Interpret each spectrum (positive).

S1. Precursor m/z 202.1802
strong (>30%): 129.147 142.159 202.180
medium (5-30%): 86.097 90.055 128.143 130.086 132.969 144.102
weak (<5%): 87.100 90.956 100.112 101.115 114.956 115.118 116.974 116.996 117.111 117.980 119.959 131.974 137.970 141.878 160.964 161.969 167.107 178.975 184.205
Tentatively CCCCCC(CC)NC(C)C(=O)O or a related isomer (C11H23NO2, [M+H]+). RT = 780 s.
Ranked candidates for C11H23NO2 [M+H]+: 0.36 CCCCCC(CC)NC(C)C(=O)O; 0.64 not listed
Peak assignments: 202.180: C11H24NO2+ precursor; 144.102: C7H14NO2+ loss of C4H10; 142.159: C9H20N+ loss of C2H4O2; 130.086: C6H12NO2+ loss of C5H12; 128.143: C8H18N+ loss of C3H6O2; 90.055: C3H8NO2+; 86.097: C5H12N+

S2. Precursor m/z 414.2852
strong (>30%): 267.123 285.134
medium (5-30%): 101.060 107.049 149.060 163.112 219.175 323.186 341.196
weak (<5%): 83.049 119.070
Ion formula C22H40NO6+; adduct and structure open. Some main peaks are unassigned, so the spectrum may be mixed. RT = 552 s

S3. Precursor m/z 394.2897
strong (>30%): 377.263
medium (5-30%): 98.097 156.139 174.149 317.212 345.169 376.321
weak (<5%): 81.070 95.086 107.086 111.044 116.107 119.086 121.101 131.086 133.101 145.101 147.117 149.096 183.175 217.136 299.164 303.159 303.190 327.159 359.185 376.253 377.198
Losses from the precursor: NH3 to 377.263. Low-mass fragments fit 174.149 C9H20NO2+, 156.139 C9H18NO+, 98.097 C6H12N+. Ranked ion formulas (unconfirmed): C22H40N3OS+ (score 0.15, explains 56%). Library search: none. RT = 563 s

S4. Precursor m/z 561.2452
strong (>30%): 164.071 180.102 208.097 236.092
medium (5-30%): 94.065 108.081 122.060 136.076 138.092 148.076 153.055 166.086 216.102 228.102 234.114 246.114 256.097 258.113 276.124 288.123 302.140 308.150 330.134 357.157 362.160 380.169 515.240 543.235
Losses from the precursor: H2O to 543.235, CH2O2 to 515.240. Ranked ion formulas (unconfirmed): C28H37N2O10+ (score 0.88, explains 97%). The first would be C28H36N2O10 as [M+H]+. Under C28H37N2O10+: peaks explained: 543.235 C28H35N2O9+, 515.240 C27H35N2O8+, 362.160 C19H24NO6+, 330.134 C18H20NO5+, 308.150 C16H22NO5+, 302.140 C17H20NO4+, 288.123 C16H18NO4+, 276.124 C15H18NO4+, 258.113 C15H16NO3+, 256.097 C15H14NO3+, 246.114 C14H16NO3+, 236.092 C12H14NO4+, 234.114 C13H16NO3+, 228.102 C14H14NO2+, 216.102 C13H14NO2+, 208.097 C11H14NO3+, 180.102 C10H14NO2+, 166.086 C9H12NO2+, 164.071 C9H10NO2+, 153.055 C8H9O3+, 148.076 C9H10NO+, 138.092 C8H12NO+, 136.076 C8H10NO+, 122.060 C7H8NO+, 108.081 C7H10N+, 94.065 C6H8N+. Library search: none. RT = 458 s

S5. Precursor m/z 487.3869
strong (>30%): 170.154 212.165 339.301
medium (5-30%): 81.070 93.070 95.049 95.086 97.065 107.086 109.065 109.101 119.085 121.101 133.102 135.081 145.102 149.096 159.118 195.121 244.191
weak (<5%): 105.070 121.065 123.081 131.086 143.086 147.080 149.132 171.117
Low-mass fragments fit 170.154 C10H20NO+, 149.096 C10H13O+, 145.102 C11H13+, 135.081 C9H11O+, 121.101 C9H13+, 119.085 C9H11+, 109.101 C8H13+, 109.065 C7H9O+, 107.086 C8H11+, 97.065 C6H9O+, 95.086 C7H11+, 95.049 C6H7O+, 93.070 C7H9+, 81.070 C6H9+. Formula: undetermined. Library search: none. RT = 489 s

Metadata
Source given for the study: Ocean Environmental Samples
Acquired on: Q Exactive
This injection: method: Q Exactive
Study: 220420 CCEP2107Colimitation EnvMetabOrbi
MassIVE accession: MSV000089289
